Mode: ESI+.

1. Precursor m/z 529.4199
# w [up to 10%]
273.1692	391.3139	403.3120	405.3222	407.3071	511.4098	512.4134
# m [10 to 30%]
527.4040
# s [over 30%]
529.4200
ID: Candidate ion formulas, none certain: C33H57N2OS+ 0.19. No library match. RT 610 s.

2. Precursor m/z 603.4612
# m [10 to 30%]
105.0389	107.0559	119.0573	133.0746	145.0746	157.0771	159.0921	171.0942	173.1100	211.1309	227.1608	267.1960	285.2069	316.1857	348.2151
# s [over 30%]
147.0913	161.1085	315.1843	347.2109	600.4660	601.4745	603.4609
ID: No formula scored well. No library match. RT 611 s.

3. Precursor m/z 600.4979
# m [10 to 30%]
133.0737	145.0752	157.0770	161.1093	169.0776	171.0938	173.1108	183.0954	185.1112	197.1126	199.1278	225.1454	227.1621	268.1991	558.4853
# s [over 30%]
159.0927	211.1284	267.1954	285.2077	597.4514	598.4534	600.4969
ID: Neutral losses: C2H2O to 558.4853. No formula scored well. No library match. RT 622 s.

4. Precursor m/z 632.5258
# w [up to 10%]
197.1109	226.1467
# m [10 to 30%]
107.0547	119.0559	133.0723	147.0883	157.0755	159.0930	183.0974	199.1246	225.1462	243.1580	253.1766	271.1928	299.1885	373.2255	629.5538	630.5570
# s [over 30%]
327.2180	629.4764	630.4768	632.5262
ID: No formula scored well. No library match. RT 622 s.

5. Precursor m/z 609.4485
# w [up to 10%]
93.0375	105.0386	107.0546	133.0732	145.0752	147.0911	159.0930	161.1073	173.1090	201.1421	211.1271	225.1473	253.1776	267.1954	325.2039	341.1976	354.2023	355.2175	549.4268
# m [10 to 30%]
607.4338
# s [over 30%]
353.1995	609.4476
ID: Neutral losses: C2H4O2 to 549.4268. Small ions: 161.1073 C10H13N2+. No formula scored well. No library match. RT 627 s.

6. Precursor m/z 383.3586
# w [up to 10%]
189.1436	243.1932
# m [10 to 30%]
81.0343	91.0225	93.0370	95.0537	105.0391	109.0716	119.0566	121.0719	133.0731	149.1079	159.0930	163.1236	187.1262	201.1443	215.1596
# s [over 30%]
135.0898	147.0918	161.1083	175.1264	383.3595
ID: Small ions: 163.1236 C10H15N2+. No formula scored well. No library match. RT 628 s.

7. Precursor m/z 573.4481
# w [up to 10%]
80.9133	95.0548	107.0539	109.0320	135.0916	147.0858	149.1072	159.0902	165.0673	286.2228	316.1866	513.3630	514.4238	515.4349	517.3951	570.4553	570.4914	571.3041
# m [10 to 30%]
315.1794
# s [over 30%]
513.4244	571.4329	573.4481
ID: Small ions: 149.1072 C9H13N2+. Candidate ion formulas, none certain: C31H61N2O7+ 0.17. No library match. RT 641 s.

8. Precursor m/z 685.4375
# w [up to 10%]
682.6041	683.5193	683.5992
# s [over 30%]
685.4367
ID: Ion formula C42H63NaO4P+; adduct and structure open. Another ion of the same compound would help confirm this. RT 659 s.

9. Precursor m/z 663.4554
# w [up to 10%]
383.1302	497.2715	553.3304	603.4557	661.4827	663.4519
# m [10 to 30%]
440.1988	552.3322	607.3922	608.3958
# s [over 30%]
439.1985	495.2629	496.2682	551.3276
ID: Ion formula C42H64O4P+; adduct and structure open. This scan alone may not settle the call. RT 663 s.

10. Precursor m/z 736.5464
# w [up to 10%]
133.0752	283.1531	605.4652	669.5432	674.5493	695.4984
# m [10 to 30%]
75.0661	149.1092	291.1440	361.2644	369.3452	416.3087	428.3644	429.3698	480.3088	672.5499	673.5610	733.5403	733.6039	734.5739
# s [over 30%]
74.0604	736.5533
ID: Small ions: 74.0604 C3H8NO+. No formula scored well. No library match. RT 663 s.

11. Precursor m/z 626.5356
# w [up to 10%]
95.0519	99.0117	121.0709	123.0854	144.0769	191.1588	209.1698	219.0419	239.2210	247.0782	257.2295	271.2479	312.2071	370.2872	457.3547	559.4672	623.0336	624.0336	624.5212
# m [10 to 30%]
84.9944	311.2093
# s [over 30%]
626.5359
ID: Small ions: 144.0769 C5H10N3O2+. No formula scored well. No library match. RT 666 s.

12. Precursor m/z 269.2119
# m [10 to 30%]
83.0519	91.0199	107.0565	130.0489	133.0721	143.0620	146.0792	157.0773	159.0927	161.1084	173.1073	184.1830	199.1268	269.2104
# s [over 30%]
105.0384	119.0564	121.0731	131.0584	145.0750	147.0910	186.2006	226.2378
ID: No formula scored well. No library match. RT 678 s.

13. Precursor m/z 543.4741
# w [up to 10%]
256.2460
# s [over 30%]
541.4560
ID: Candidate ion formulas, none certain: C31H63N2O5+ 0.53. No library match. RT 679 s.

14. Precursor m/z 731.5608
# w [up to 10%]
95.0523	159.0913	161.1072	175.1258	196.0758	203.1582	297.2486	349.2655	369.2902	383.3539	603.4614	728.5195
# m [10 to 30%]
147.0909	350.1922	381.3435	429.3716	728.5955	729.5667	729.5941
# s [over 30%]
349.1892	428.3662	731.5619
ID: Small ions: 161.1072 C10H13N2+. No formula scored well. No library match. RT 694 s.

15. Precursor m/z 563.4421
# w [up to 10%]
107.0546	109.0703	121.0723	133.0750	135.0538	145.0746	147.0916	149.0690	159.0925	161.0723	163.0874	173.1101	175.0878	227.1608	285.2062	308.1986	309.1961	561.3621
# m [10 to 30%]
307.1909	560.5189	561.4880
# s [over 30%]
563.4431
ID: No formula scored well. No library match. RT 698 s.

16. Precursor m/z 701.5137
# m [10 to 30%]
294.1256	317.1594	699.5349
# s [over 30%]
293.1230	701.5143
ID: Candidate ion formulas, none certain: C38H73N2O7S+ 0.10. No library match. RT 726 s.

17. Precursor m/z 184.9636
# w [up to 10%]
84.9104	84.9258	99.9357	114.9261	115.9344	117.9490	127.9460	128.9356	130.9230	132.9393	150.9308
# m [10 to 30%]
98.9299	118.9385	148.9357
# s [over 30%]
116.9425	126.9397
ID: Likely inorganic or metal-containing ion. RT 738 s.

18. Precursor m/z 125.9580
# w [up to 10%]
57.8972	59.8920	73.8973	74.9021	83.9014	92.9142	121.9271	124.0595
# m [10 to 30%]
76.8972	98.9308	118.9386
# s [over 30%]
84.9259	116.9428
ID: Likely inorganic or metal-containing ion. RT 739 s.

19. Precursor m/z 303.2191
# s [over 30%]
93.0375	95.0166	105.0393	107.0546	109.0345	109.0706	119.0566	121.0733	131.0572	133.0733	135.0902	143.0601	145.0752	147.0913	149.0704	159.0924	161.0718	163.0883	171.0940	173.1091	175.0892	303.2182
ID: No formula scored well. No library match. RT 751 s.

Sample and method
Source: Sarcophyton glaucum
Mass spectrometer: maXis
Material: soft coral, dried
Extract: dichloromethane-methanol (1:1)
Setting: marine, 5-30 m depth
Method: C18 reverse phase, ESI positive, maXis
Project: Indonesian Marine Soft Coral in Sabang Island 2020
